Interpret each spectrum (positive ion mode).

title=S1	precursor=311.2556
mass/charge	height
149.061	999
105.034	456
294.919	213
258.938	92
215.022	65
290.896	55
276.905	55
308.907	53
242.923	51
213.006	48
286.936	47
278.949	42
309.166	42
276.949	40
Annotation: Tentative formulas, best first: C19H35O3+, score 0.08. RT = 31 s

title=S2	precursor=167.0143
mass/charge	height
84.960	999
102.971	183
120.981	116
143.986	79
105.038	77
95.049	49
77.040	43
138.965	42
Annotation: Likely inorganic or metal-containing ion. RT = 31 s

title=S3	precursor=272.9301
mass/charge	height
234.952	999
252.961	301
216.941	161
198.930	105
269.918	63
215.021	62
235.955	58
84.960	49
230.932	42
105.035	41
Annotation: Likely inorganic or metal-containing ion. RT = 41 s

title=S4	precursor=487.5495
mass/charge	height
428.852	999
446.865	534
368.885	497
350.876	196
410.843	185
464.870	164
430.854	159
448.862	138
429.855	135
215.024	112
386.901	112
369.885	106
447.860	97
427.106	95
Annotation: Likely inorganic or metal-containing ion. RT = 77 s

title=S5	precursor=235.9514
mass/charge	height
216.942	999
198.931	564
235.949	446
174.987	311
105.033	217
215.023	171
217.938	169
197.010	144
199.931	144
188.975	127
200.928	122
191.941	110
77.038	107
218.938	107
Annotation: Likely inorganic or metal-containing ion. RT = 132 s

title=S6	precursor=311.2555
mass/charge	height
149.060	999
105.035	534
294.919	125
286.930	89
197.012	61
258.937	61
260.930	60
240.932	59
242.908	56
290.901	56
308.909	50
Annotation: Tentative formulas, best first: C19H35O3+, score 0.19. RT = 215 s

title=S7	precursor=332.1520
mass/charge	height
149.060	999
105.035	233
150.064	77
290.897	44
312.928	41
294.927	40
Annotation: Likely Diethylene glycol dibenzoate, O=C(OCCOCCOC(=O)c1ccccc1)c1ccccc1 or a close isomer (C18H18O5, [M+NH4]+). Class: Benzene and substituted derivatives. RT = 224 s.
Structure candidates for C18H18O5 [M+NH4]+, most likely first: Diethylene glycol dibenzoate, O=C(OCCOCCOC(=O)c1ccccc1)c1ccccc1 48%; something else 52%
Annotated peaks: 149.060 = C9H9O2+; 105.035 = C7H5O+

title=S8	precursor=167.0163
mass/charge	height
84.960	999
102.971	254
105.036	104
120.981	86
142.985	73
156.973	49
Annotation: Likely inorganic or metal-containing ion. RT = 271 s

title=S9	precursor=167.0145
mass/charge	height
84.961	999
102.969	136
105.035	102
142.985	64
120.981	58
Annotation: Likely inorganic or metal-containing ion. RT = 307 s

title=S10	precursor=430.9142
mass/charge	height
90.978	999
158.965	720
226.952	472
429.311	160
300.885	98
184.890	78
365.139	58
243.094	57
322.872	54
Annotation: Reads as salt cluster ion (C6H6O12Na7+). RT = 573 s

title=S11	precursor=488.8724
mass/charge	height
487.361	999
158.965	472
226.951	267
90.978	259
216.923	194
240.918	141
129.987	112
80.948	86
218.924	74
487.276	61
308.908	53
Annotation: Likely inorganic or metal-containing ion. RT = 617 s

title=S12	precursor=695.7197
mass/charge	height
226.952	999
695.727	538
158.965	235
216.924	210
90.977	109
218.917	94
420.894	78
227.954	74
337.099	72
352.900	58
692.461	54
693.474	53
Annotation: Likely inorganic or metal-containing ion. RT = 682 s

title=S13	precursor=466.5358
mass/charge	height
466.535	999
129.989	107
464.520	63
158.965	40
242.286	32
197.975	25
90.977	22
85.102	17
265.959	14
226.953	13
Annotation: Likely inorganic or metal-containing ion. RT = 721 s

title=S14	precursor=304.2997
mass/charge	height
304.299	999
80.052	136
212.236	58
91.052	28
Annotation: Ion formula probably C21H38N+. RT = 729 s

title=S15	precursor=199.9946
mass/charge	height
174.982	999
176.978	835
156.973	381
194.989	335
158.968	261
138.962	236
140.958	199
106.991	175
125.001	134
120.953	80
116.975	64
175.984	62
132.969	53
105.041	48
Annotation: Likely inorganic or metal-containing ion. RT = 752 s

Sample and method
Species: Homo sapiens
Mass spectrometer: impact
Method: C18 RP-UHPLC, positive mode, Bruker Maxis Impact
Material: Urine
Data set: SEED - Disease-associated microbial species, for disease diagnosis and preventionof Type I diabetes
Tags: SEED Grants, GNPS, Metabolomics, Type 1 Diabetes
